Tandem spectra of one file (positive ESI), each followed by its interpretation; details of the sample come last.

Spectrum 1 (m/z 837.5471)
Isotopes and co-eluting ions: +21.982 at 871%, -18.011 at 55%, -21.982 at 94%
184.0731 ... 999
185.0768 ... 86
[M+H]+ of C46H78NO10P; a weak lead is CCCc1oc(CCCCCCCCC(=O)OCC(COP(=O)([O-])OCC[N+](C)(C)C)OC(=O)CCCC=CCC=CCC=CCC=CCCCCCO)c(C)c1C or something close to it. Class: Glycerophospholipids. What was isolated is the M+1 isotope of that ion. Elutes at 255 s. Energy setting: 30.

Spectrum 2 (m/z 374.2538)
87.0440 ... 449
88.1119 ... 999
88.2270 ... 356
Ion formula probably C19H36NO6+. A better scan would help confirm this. The spectrum may be mixed. Elutes at 254 s. Energy setting: 30.
Peak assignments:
- 87.0440 C4H7O2+
- 88.1119 C5H14N+

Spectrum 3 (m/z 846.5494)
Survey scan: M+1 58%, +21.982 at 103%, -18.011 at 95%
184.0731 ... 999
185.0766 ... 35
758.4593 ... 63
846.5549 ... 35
Ion formula probably C44H81NO12P+. Elutes at 255 s. Energy setting: 30.
Peak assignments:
- 184.0731 C5H15NO4P+
- 758.4593 C39H69NO11P+
- 846.5549 precursor

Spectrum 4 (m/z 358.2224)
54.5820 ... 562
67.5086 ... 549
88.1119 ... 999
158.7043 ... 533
Ion formula probably C18H32NO6+. This ion alone may not settle the call. Much of the strong signal is not assigned to this ion. The spectrum may be mixed. Elutes at 256 s. Energy setting: 30.

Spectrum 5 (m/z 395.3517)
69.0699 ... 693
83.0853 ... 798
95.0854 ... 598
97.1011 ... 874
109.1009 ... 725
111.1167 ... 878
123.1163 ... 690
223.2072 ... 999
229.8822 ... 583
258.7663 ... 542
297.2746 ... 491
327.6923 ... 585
Ion formula probably C25H47O3+. The spectrum may be mixed. Elutes at 255 s. Energy setting: 30.
Peak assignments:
- 69.0699 C5H9+
- 83.0853 C6H11+
- 95.0854 C7H11+
- 97.1011 C7H13+
- 109.1009 C8H13+
- 111.1167 C8H15+
- 123.1163 C9H15+

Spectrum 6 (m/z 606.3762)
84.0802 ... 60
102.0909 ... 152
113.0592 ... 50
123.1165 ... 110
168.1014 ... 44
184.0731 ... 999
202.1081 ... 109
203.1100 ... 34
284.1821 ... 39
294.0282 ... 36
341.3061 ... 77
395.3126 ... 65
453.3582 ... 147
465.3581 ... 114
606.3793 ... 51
Ion formula probably C30H57NO9P+. This spectrum alone may not be enough to confirm it. The spectrum may be mixed. Elutes at 254 s. Energy setting: 30.
Peak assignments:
- 84.0802 C5H10N+
- 102.0909 C5H12NO+
- 113.0592 C6H9O2+
- 123.1165 C9H15+
- 168.1014 C9H14NO2+
- 184.0731 C5H15NO4P+
- 606.3793 precursor

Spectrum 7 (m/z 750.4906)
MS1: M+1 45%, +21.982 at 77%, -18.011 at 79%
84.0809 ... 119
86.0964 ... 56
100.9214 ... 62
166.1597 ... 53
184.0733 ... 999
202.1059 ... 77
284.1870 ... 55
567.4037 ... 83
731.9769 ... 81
Small ions: 86.0964 C5H12N+, 84.0809 C5H10N+. Elutes at 256 s. Energy setting: 30.

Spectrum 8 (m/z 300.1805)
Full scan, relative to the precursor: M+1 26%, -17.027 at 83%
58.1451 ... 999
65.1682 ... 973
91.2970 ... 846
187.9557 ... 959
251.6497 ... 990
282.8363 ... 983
Ion formula probably C15H26NO5+. A better scan would help confirm this. Much of the strong signal is not assigned to this ion. Elutes at 254 s. Energy setting: 30.

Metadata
Mass spectrometer: Thermo Orbitrap ID-X Tribrid
Run details: method: positive mode lipidomics, C18; run type: pooled QC; chromatography: Reversed phase; Thermo Accucore Vanquish C18+ UHPLC (100 x 2.1mm, 1.5um); material: Worms
Dataset: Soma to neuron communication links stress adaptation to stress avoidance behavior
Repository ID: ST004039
